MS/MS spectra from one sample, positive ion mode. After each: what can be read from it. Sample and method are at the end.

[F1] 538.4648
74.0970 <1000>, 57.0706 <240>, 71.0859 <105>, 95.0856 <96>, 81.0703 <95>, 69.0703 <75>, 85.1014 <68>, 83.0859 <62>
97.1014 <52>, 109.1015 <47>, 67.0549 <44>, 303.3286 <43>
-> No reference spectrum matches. Ranked ion formulas (unconfirmed): C33H64NO2S+ (68% of fragment height). Low-mass fragments fit 97.1014 C7H13+, 95.0856 C7H11+, 85.1014 C6H13+, 83.0859 C6H11+, 81.0703 C6H9+, 74.0970 C4H12N+, 71.0859 C5H11+, 69.0703 C5H9+. Observed at 6.1 min.

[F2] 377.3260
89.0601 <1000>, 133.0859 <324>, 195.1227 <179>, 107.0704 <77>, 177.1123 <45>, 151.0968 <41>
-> [M+H]+ of C21H44O5; a weak lead is 2-[2-[2-(2-tridecoxyethoxy)ethoxy]ethoxy]ethanol, CCCCCCCCCCCCCOCCOCCOCCOCCO or something close to it. Observed at 6.1 min.
Peak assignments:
  107.0704 = C4H11O3+
  151.0968 = C6H15O4+
  195.1227 = C8H19O5+
Possible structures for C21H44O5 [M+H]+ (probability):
  2-[2-[2-(2-tridecoxyethoxy)ethoxy]ethoxy]ethanol, CCCCCCCCCCCCCOCCOCCOCCOCCO 0.57
  not listed 0.43

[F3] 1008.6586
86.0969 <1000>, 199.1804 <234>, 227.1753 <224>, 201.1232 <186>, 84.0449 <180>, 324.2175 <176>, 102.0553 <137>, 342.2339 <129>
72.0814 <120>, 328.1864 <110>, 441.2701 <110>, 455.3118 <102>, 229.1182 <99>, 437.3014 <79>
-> C51H90N7O13+; most likely C51H89N7O13 as [M+H]+. No structure assigned. Class: Peptidomimetics. Observed at 6.1 min.
Peak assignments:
  72.0814 = C4H10N+
  84.0449 = C4H6NO+
  86.0969 = C5H12N+
  102.0553 = C4H8NO2+
  199.1804 = C11H23N2O+
  201.1232 = C9H17N2O3+
  227.1753 = C12H23N2O2+
  229.1182 = C10H17N2O4+
  324.2175 = C18H30NO4+
  328.1864 = C15H26N3O5+
  342.2339 = C26H30+•
  437.3014 = C24H41N2O5+
  455.3118 = C24H43N2O6+
Possible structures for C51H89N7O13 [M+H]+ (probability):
  Surfactin A, CC(C)CCCCCCCC1CC(=O)NC(CCC(=O)O)C(=O)NC(CC(C)C)C(=O)NC(CC(C)C)C(=O)NC(C(C)C)C(=O)NC(CC(=O)O)C(=O)NC(CC(C)C)C(=O)NC(CC(C)C)C(=O)O1 0.30
  CCC(C)CCCCCCC1CC(=O)NC(CCC(=O)O)C(=O)NC(CC(C)C)C(=O)NC(CC(C)C)C(=O)NC(C(C)C)C(=O)NC(CC(=O)O)C(=O)NC(CC(C)C)C(=O)NC(C(C)CC)C(=O)O1 0.16
  CCC(C)CCCCCCC1CC(=O)NC(CCC(=O)O)C(=O)NC(CC(C)C)C(=O)NC(CC(C)C)C(=O)NC(C(C)C)C(=O)NC(CC(=O)O)C(=O)NC(CC(C)C)C(=O)NC(CC(C)C)C(=O)O1 0.16
  CCC(C)C1NC(=O)C(CC(C)C)NC(=O)C(CC(=O)O)NC(=O)C(C(C)C)NC(=O)C(CC(C)C)NC(=O)C(CC(C)C)NC(=O)C(CCC(=O)O)NC(=O)CC(CCCCCCCC(C)C)OC1=O 0.13
  not listed 0.25

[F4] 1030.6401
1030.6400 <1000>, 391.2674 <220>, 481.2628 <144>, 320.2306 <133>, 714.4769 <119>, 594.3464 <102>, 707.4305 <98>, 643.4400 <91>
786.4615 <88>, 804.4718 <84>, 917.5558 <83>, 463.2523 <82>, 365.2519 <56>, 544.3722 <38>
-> C51H89N7NaO13+; most likely C51H89N7O13 as [M+Na]+. No structure assigned. Observed at 6.1 min.
Peak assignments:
  917.5558 = C45H78N6NaO12+
  1030.6400 = precursor
Possible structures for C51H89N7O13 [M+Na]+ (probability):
  Surfactin A, CC(C)CCCCCCCC1CC(=O)NC(CCC(=O)O)C(=O)NC(CC(C)C)C(=O)NC(CC(C)C)C(=O)NC(C(C)C)C(=O)NC(CC(=O)O)C(=O)NC(CC(C)C)C(=O)NC(CC(C)C)C(=O)O1 0.17
  CCC(C)C1NC(=O)C(CC(C)C)NC(=O)C(CC(=O)O)NC(=O)C(C(C)C)NC(=O)C(CC(C)C)NC(=O)C(CC(C)C)NC(=O)C(CCC(=O)O)NC(=O)CC(CCCCCCCC(C)C)OC1=O 0.08
  CCC(C)CCCCCCC1CC(=O)NC(CCC(=O)O)C(=O)NC(CC(C)C)C(=O)NC(CC(C)C)C(=O)NC(C(C)C)C(=O)NC(CC(=O)O)C(=O)NC(CC(C)C)C(=O)NC(CC(C)C)C(=O)O1 0.08
  CCC(C)CCCCCCC1CC(=O)NC(CCC(=O)O)C(=O)NC(CC(C)C)C(=O)NC(CC(C)C)C(=O)NC(C(C)C)C(=O)NC(CC(=O)O)C(=O)NC(CC(C)C)C(=O)NC(C(C)CC)C(=O)O1 0.06
  Gageostatin C, CCC(C)CC(C)CCCC=CC(=O)NC(CCC(=O)O)C(=O)NC(CC(C)C)C(=O)NC(CC(C)C)C(=O)NC(C(=O)NC(CC(=O)O)C(=O)NC(CC(C)C)C(=O)NC(CC(C)C)C(=O)O)C(C)C 0.03
  not listed 0.58

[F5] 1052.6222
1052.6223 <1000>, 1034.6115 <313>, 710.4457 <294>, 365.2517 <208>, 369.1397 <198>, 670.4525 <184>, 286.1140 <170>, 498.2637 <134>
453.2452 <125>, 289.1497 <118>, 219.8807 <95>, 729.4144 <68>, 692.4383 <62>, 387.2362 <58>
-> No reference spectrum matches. No confident formula. Mass differences fit H2O to 1034.6115. Observed at 6.1 min.

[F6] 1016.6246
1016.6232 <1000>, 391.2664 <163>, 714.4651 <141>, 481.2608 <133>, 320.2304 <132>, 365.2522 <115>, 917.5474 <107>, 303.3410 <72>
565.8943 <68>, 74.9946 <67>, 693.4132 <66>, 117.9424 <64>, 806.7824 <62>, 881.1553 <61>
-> Best ion formula, uncertain: C50H87N7NaO13+. Observed at 6.1 min.
Peak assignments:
  74.9946 = C2N2Na+
  391.2664 = C16H35N6O5+
  1016.6232 = precursor

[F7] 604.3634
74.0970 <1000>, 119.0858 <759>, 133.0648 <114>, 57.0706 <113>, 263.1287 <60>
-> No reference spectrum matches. Ranked ion formulas (unconfirmed): C37H50NO6+ (79% of fragment height). Assuming C37H50NO6+: fragment formulas: 263.1287 C15H19O4+, 133.0648 C9H9O+, 119.0858 C9H11+, 74.0970 C4H12N+, 57.0706 C4H9+. Observed at 6.1 min.

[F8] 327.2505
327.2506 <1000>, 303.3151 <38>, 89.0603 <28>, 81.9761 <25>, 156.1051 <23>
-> Ion formula C17H36NaO4+; adduct and structure open. This ion alone may not settle the call. Observed at 6.2 min.

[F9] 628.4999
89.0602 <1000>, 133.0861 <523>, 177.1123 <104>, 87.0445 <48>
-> [M+NH4]+ of C32H66O10; a weak lead is CCCCCCCCCCCCCCOCCOCCOCCOCCOCCOCCOCCOCCOCCO or something close to it. Class: Organooxygen compounds. Observed at 6.2 min.
Peak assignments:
  87.0445 = C4H7O2+
  89.0602 = C4H9O2+
  133.0861 = C6H13O3+
  177.1123 = C8H17O4+
Possible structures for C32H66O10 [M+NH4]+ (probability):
  CCCCCCCCCCCCCCOCCOCCOCCOCCOCCOCCOCCOCCOCCO 0.66
  not listed 0.34

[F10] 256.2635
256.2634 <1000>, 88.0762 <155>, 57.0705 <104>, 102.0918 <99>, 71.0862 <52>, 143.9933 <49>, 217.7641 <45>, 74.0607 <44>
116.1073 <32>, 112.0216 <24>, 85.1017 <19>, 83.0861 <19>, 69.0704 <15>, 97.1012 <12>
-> [M+H]+ of C16H33NO; probably Palmitamide, CCCCCCCCCCCCCCCC(N)=O or a near isomer. Class: Fatty Acyls. Observed at 6.2 min.
Peak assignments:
  57.0705 = C4H9+
  69.0704 = C5H9+
  71.0862 = C5H11+
  74.0607 = C3H8NO+
  83.0861 = C6H11+
  85.1017 = C6H13+
  88.0762 = C4H10NO+
  97.1012 = C7H13+
  102.0918 = C5H12NO+
  116.1073 = C6H14NO+
  256.2634 = precursor
Possible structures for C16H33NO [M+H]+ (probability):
  Palmitamide, CCCCCCCCCCCCCCCC(N)=O 0.86
  not listed 0.14

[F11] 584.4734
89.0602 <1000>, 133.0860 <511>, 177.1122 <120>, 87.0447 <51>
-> [M+NH4]+ of C30H62O9; a weak lead is CCCCCCCCCCCCCCOCCOCCOCCOCCOCCOCCOCCOCCO or something close to it. Class: Organooxygen compounds. Observed at 6.2 min.
Peak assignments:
  87.0447 = C4H7O2+
  89.0602 = C4H9O2+
  133.0860 = C6H13O3+
  177.1122 = C8H17O4+
Possible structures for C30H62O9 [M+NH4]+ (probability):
  CCCCCCCCCCCCCCOCCOCCOCCOCCOCCOCCOCCOCCO 0.60
  not listed 0.40

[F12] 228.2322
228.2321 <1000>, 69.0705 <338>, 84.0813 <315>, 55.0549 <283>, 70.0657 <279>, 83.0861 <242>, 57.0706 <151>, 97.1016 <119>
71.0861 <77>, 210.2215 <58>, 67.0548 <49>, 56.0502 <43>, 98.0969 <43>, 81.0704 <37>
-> C14H30NO+; most likely C14H29NO as [M+H]+. No structure assigned. Observed at 6.2 min.
Peak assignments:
  55.0549 = C4H7+
  56.0502 = C3H6N+
  57.0706 = C4H9+
  67.0548 = C5H7+
  69.0705 = C5H9+
  70.0657 = C4H8N+
  71.0861 = C5H11+
  81.0704 = C6H9+
  83.0861 = C6H11+
  84.0813 = C5H10N+
  97.1016 = C7H13+
  98.0969 = C6H12N+
  210.2215 = C14H28N+ loss of H2O
  228.2321 = precursor

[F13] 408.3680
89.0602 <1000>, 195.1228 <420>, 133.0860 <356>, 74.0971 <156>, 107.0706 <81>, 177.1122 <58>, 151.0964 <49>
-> [M+NH4]+ of C22H46O5; a weak lead is 2-[2-[2-(2-tetradecoxyethoxy)ethoxy]ethoxy]ethanol, CCCCCCCCCCCCCCOCCOCCOCCOCCO or something close to it. Class: Organooxygen compounds. Observed at 6.2 min.
Peak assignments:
  107.0706 = C4H11O3+
  151.0964 = C6H15O4+
  195.1228 = C8H19O5+
Possible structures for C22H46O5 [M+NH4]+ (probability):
  2-[2-[2-(2-tetradecoxyethoxy)ethoxy]ethoxy]ethanol, CCCCCCCCCCCCCCOCCOCCOCCOCCO 0.64
  not listed 0.36

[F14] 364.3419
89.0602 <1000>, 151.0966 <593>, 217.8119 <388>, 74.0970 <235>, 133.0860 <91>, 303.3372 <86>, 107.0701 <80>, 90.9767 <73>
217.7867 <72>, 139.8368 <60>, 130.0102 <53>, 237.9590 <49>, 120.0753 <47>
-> Best ion formula, uncertain: C20H46NO4+. Observed at 6.2 min.
Peak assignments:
  107.0701 = C4H11O3+
  151.0966 = C6H15O4+

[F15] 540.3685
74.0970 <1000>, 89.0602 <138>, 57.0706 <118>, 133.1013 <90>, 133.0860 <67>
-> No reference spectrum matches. Ranked ion formulas (unconfirmed): C33H50NO5+ (78% of fragment height). Top candidate: [M+H]+ of C33H49NO5. Assuming C33H50NO5+: main product ions: 133.1013 C10H13+, 74.0970 C4H12N+, 57.0706 C4H9+. Observed at 6.2 min.

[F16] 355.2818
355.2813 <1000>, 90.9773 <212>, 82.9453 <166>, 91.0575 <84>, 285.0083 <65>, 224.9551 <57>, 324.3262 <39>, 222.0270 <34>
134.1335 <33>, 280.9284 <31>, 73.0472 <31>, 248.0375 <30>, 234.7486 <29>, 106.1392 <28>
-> Ion formula C19H40NaO4+; adduct and structure open. This ion alone may not settle the call. Observed at 6.3 min.

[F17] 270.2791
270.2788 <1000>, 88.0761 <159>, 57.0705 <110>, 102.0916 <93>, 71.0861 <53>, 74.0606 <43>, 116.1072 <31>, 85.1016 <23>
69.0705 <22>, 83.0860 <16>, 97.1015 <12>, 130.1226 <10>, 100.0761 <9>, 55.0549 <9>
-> [M+H]+ of C17H35NO; a weak lead is Heptadecanamide, CCCCCCCCCCCCCCCCC(N)=O or something close to it. Observed at 6.3 min.
Peak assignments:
  55.0549 = C4H7+
  57.0705 = C4H9+
  69.0705 = C5H9+
  71.0861 = C5H11+
  74.0606 = C3H8NO+
  83.0860 = C6H11+
  85.1016 = C6H13+
  88.0761 = C4H10NO+
  97.1015 = C7H13+
  100.0761 = C5H10NO+
  102.0916 = C5H12NO+
  116.1072 = C6H14NO+
  130.1226 = C7H16NO+
  270.2788 = precursor
Possible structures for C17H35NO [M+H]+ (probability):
  Heptadecanamide, CCCCCCCCCCCCCCCCC(N)=O 0.59
  not listed 0.41

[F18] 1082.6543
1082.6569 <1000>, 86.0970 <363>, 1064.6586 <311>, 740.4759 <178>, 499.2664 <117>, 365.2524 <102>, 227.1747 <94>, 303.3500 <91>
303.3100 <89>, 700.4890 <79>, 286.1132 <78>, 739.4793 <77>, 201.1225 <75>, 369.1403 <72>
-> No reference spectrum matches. No confident formula. Low-mass fragments fit 86.0970 C5H12N+. Commonly read as 86.0970 (leucine or isoleucine immonium), though other structures fit. Observed at 6.3 min.

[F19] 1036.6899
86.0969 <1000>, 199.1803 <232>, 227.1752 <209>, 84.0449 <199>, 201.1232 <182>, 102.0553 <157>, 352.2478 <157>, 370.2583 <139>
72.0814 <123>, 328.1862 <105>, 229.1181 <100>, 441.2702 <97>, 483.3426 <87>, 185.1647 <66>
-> C53H94N7O13+; most likely C53H93N7O13 as [M+H]+. No structure assigned. Class: Peptidomimetics. Observed at 6.3 min.
Peak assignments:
  72.0814 = C4H10N+
  84.0449 = C4H6NO+
  86.0969 = C5H12N+
  102.0553 = C4H8NO2+
  185.1647 = C10H21N2O+
  199.1803 = C11H23N2O+
  201.1232 = C9H17N2O3+
  227.1752 = C12H23N2O2+
  229.1181 = C10H17N2O4+
  328.1862 = C15H26N3O5+
  352.2478 = C20H34NO4+
  483.3426 = C26H47N2O6+
Possible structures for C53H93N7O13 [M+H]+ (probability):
  Surfactin C, CC(C)CCCCCCCCCC1CC(O)=NC(CCC(=O)O)C(O)=NC(CC(C)C)C(O)=NC(CC(C)C)C(O)=NC(C(C)C)C(O)=NC(CC(=O)O)C(O)=NC(CC(C)C)C(O)=NC(CC(C)C)C(=O)O1 0.30
  CCCCCCCCCCCCC1CC(=O)NC(CCC(=O)O)C(=O)NC(CC(C)C)C(=O)NC(CC(C)C)C(=O)NC(C(C)C)C(=O)NC(CC(=O)O)C(=O)NC(CC(C)C)C(=O)NC(CC(C)C)C(=O)O1 0.15
  CC(C)CCCCCCCCCCC1OC(=O)C(CC(C)C)NC(=O)C(CC(C)C)NC(=O)C(CC(=O)O)NC(=O)C(C(C)C)NC(=O)C(CC(C)C)NC(=O)C(CC(C)C)NC(=O)C(CCC(=O)O)NC1=O 0.07
  CCC(C)CCCCCCCCC1CC(O)=NC(CCC(=O)O)C(O)=NC(CC(C)C)C(O)=NC(CC(C)C)C(O)=NC(C(C)C)C(O)=NC(CC(=O)O)C(O)=NC(CC(C)C)C(O)=NC(CC(C)C)C(=O)O1 0.06
  CCC(C)CCCCCCCCC1CC(=O)NC(CCC(=O)O)C(=O)NC(CC(C)C)C(=O)NC(CC(C)C)C(=O)NC(C(C)C)C(=O)NC(CC(=O)O)C(=O)NC(CC(C)C)C(=O)NC(C(C)CC)C(=O)O1 0.05
  not listed 0.37

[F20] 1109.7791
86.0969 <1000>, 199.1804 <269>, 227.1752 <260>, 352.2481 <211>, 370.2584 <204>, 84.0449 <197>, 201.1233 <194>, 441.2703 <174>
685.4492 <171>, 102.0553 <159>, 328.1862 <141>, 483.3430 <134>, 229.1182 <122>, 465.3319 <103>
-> C57H105N8O13+; most likely C57H101N7O13 as [M+NH4]+. No structure assigned. Class: Peptidomimetics. Observed at 6.3 min.
Peak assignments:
  84.0449 = C4H6NO+
  86.0969 = C5H12N+
  102.0553 = C4H8NO2+
  199.1804 = C11H23N2O+
  201.1233 = C9H17N2O3+
  227.1752 = C12H23N2O2+
  229.1182 = C10H17N2O4+
  328.1862 = C15H26N3O5+
  352.2481 = C20H34NO4+
  370.2584 = C20H36NO5+
  465.3319 = C26H45N2O5+
  483.3430 = C26H47N2O6+

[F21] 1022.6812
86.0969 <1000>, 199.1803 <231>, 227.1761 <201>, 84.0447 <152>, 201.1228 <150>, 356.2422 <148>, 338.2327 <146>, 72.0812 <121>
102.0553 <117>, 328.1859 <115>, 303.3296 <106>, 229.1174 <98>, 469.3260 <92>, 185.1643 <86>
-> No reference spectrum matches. No confident formula. Low-mass fragments fit 102.0553 C4H8NO2+, 86.0969 C5H12N+, 84.0447 C4H6NO+, 72.0812 C4H10N+. Commonly read as 86.0969 (leucine or isoleucine immonium), 84.0447 (glutamate or glutamine fragment), though other structures fit. Observed at 6.3 min.

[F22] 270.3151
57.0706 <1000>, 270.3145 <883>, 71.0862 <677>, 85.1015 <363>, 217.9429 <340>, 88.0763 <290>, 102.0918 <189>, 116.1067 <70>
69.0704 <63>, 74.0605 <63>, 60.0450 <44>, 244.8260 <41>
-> Ion formula C18H40N+; adduct and structure open. This scan alone may not settle the call. Observed at 6.3 min.
Peak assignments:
  57.0706 = C4H9+
  69.0704 = C5H9+
  71.0862 = C5H11+
  85.1015 = C6H13+
  270.3145 = precursor

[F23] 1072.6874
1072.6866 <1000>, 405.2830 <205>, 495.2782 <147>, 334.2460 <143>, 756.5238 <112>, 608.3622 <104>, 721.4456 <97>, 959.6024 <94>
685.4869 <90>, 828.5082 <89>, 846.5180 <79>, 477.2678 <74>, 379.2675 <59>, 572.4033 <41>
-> [M+Na]+ of C54H95N7O13; a weak lead is CC(C)CCCCCCCCCCC1CC(O)=NC(CCC(=O)O)C(O)=NC(CC(C)C)C(O)=NC(CC(C)C)C(O)=NC(CC(C)C)C(O)=NC(CC(=O)O)C(O)=NC(CC(C)C)C(O)=NC(C(C)C)C(=O)O1 or something close to it. Class: Peptidomimetics. Observed at 6.4 min.
Peak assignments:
  959.6024 = C48H84N6NaO12+
  1072.6866 = precursor

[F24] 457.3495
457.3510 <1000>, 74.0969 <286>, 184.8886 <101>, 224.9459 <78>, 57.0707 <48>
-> Ion formula C24H50NaO6+; adduct and structure open. This ion alone may not settle the call. Observed at 6.4 min.

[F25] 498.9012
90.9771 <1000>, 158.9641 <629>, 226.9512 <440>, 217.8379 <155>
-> Probably not a sample metabolite as such: salt cluster ion, C7H3O10F6Na6+. Observed at 6.4 min.

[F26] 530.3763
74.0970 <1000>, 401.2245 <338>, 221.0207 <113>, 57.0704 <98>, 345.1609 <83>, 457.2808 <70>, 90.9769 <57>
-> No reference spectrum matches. No confident formula. Low-mass fragments fit 74.0970 C4H12N+, 57.0704 C4H9+. Observed at 6.4 min.

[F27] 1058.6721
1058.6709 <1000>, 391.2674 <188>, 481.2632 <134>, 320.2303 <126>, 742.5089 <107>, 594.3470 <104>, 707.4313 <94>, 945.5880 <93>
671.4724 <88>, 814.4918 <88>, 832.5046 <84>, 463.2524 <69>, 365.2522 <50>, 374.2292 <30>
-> C53H93N7NaO13+; most likely C53H93N7O13 as [M+Na]+. No structure assigned. Observed at 6.5 min.
Peak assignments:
  945.5880 = C47H82N6NaO12+
  1058.6709 = precursor
Possible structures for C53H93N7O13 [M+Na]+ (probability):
  Surfactin C, CC(C)CCCCCCCCCC1CC(O)=NC(CCC(=O)O)C(O)=NC(CC(C)C)C(O)=NC(CC(C)C)C(O)=NC(C(C)C)C(O)=NC(CC(=O)O)C(O)=NC(CC(C)C)C(O)=NC(CC(C)C)C(=O)O1 0.30
  CC(C)CCCCCCCCCCC1OC(=O)C(CC(C)C)NC(=O)C(CC(C)C)NC(=O)C(CC(=O)O)NC(=O)C(C(C)C)NC(=O)C(CC(C)C)NC(=O)C(CC(C)C)NC(=O)C(CCC(=O)O)NC1=O 0.10
  CCCCCCCCCCCCC1CC(=O)NC(CCC(=O)O)C(=O)NC(CC(C)C)C(=O)NC(CC(C)C)C(=O)NC(C(C)C)C(=O)NC(CC(=O)O)C(=O)NC(CC(C)C)C(=O)NC(CC(C)C)C(=O)O1 0.10
  CCC(C)CCCCCCCCC1CC(O)=NC(CCC(=O)O)C(O)=NC(CC(C)C)C(O)=NC(CC(C)C)C(O)=NC(C(C)C)C(O)=NC(CC(=O)O)C(O)=NC(CC(C)C)C(O)=NC(CC(C)C)C(=O)O1 0.06
  CCC(C)CCCCCCCCC1CC(=O)NC(CCC(=O)O)C(=O)NC(CC(C)C)C(=O)NC(CC(C)C)C(=O)NC(C(C)C)C(=O)NC(CC(=O)O)C(=O)NC(CC(C)C)C(=O)NC(C(C)CC)C(=O)O1 0.06
  not listed 0.38

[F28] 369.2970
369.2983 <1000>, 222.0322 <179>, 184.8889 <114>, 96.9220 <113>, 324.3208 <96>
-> Ion formula C20H42NaO4+; adduct and structure open. This ion alone may not settle the call. Observed at 6.5 min.

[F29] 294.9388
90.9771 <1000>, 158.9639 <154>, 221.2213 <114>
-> Likely inorganic or metal-containing ion. Observed at 6.5 min.

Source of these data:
Organism or sample type: Bacillus subtilis
Acquired on: Q Exactive HF
Preparation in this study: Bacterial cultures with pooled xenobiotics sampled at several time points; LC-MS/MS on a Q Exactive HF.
Treatment: control (no xenobiotics)
Time: time point 9
Method: Q Exactive HF
Title: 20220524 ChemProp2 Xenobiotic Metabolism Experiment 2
